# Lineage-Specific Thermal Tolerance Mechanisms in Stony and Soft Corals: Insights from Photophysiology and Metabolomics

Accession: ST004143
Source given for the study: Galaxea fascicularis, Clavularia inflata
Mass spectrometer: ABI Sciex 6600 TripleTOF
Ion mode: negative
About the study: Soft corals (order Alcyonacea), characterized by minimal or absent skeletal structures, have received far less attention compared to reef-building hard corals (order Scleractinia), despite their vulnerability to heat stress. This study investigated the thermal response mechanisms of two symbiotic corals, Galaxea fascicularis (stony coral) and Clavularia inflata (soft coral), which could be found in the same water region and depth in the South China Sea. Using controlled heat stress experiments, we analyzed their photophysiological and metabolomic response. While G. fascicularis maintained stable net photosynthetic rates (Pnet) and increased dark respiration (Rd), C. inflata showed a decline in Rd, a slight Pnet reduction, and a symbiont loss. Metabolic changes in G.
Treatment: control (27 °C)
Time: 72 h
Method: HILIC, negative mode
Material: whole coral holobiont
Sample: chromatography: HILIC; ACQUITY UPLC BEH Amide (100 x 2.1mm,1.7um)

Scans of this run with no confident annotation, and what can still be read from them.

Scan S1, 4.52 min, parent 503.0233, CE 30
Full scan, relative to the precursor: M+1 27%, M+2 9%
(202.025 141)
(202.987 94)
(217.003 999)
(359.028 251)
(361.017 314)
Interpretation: Formula candidates: C12H17N4O14P2- (score 0.25, explains 100%).

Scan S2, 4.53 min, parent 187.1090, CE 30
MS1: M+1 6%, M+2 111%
(44.014 56) <CH2NO->
(53.037 123)
(59.012 87)
(59.015 174) <C2H3O2->
(73.042 435) <C2H5N2O->
(130.087 999) <C6H12NO2- (C2H3NO lost)>
(143.119 68) <C7H15N2O- (CO2 lost)>
Interpretation: Likely formula C8H16N2O3 ([M-H]-, ion C8H15N2O3-). Confidence 0.89.
Ranked candidates for C8H16N2O3 [M-H]-: Gly-Leu, CC(C)CC(NC(=O)CN)C(=O)O (15%) | Gly-Ile, CCC(C)C(NC(=O)CN)C(=O)O (5%) | something else (80%)

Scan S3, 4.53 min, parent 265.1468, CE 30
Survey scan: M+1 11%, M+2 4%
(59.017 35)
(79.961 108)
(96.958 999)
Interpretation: Composition C12H25O4S-; not identified further. This scan alone may not settle the call. Some main peaks are unassigned, so the spectrum may be mixed.

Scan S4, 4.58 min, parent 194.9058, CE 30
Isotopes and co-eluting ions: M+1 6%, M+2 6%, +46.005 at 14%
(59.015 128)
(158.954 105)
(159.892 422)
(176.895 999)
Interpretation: Likely inorganic or metal-containing ion. This scan alone may not settle the call. Confidence 0.78.

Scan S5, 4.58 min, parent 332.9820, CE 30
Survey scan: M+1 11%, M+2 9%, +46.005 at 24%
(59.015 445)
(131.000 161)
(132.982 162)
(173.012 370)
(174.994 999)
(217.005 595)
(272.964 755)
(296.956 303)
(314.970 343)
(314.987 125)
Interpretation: Losses from the precursor: H2O to 314.970. By mass alone: 59.015 C2H3O2-.

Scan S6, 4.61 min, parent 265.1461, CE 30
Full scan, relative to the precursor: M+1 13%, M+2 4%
(59.013 84) <C2H3O2->
(79.956 14)
(96.959 999) <HO4S->
(182.927 47)
(228.922 32)
(265.147 331) <C12H25O4S- (precursor)>
Interpretation: [M-H]- of C12H26O4S; probably Dodecyl sulfate, CCCCCCCCCCCCOS(=O)(=O)O or a near isomer. Likely class: Organic sulfuric acids and derivatives. Confidence 0.72.
Ranked candidates for C12H26O4S [M-H]-: Dodecyl sulfate, CCCCCCCCCCCCOS(=O)(=O)O (48%) | something else (52%)

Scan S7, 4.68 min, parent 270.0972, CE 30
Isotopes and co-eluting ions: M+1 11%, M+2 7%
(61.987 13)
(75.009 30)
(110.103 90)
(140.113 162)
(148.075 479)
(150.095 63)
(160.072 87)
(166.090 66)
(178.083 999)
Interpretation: Composition C12H16NO6-; not identified further. This scan alone may not settle the call.

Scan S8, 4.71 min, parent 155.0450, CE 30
(59.014 999) <C2H3O2- (C4H4N2O lost)>
(76.970 29)
(79.957 153)
(80.959 67)
Interpretation: Ion formula probably C6H7N2O3-. This ion alone may not settle the call. Confidence 0.77. The spectrum may be mixed.

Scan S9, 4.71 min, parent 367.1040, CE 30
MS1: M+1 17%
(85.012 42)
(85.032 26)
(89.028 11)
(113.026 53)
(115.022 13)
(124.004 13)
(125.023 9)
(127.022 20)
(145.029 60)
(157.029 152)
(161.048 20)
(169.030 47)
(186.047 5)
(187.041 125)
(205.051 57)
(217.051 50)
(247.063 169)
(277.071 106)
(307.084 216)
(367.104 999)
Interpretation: Losses from the precursor: C2H4O2 to 307.084, C6H10O5 to 205.051, C6H12O6 to 187.041.

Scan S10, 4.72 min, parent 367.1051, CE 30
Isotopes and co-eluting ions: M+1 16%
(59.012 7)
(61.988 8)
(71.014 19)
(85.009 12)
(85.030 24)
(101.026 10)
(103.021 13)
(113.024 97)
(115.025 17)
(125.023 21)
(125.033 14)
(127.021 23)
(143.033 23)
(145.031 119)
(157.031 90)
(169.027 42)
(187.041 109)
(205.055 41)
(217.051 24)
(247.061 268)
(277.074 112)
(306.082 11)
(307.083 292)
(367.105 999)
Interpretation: Losses from the precursor: C2H4O2 to 307.083, C6H10O5 to 205.055, C6H12O6 to 187.041. By mass alone: 85.030 C4H5O2-, 71.014 C3H3O2-.

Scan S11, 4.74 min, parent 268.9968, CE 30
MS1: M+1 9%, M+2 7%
(68.998 14)
(96.960 34)
(96.992 15)
(99.009 72) <C4H3O3->
(113.998 23)
(129.021 999) <C5H5O4->
(174.017 244)
(189.039 559) <C7H9O6- (SO3 lost)>
Interpretation: Likely formula C7H10O9S ([M-H]-, ion C7H9O9S-). Confidence 0.74.
Ranked candidates for C7H10O9S [M-H]-: COC1=C(OS(=O)(=O)O)C(=O)OC1C(O)CO (in silico) (13%) | COC1=C(OS(=O)(=O)O)C(C(O)CO)OC1=O (in silico) (8%) | something else (79%)

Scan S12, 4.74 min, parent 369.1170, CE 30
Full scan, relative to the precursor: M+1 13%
(59.013 56) <C2H3O2->
(71.016 82)
(113.023 64) <C5H5O3->
(158.039 122)
(189.058 200)
(207.068 609) <C11H11O4->
(249.077 363) <C13H13O5->
(249.092 115)
(279.067 81) <C17H11O4- (H10O5 lost)>
(279.090 202)
(309.100 803) <C15H17O7- (C2H4O2 lost)>
(369.120 999) <C17H21O9- (precursor)>
Interpretation: Likely formula C17H22O9 ([M-H]-, ion C17H21O9-). Confidence 0.87.

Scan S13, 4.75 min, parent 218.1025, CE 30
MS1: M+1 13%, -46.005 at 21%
(59.014 999) <C2H3O2->
(144.066 13)
(157.985 13)
Interpretation: Ion formula probably C9H16NO5-. Confidence 0.81.

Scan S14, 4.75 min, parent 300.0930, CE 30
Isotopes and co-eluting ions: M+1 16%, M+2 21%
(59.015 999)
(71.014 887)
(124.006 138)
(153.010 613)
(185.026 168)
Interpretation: By mass alone: 71.014 C3H3O2-, 59.015 C2H3O2-. Formula candidates: C13H18NO5S- (score 0.26, explains 100%).

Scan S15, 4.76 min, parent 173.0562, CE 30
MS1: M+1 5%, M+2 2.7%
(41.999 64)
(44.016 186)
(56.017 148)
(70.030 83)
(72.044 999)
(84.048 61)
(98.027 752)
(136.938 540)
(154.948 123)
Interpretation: By mass alone: 72.044 C3H6NO-, 70.030 C3H4NO-.
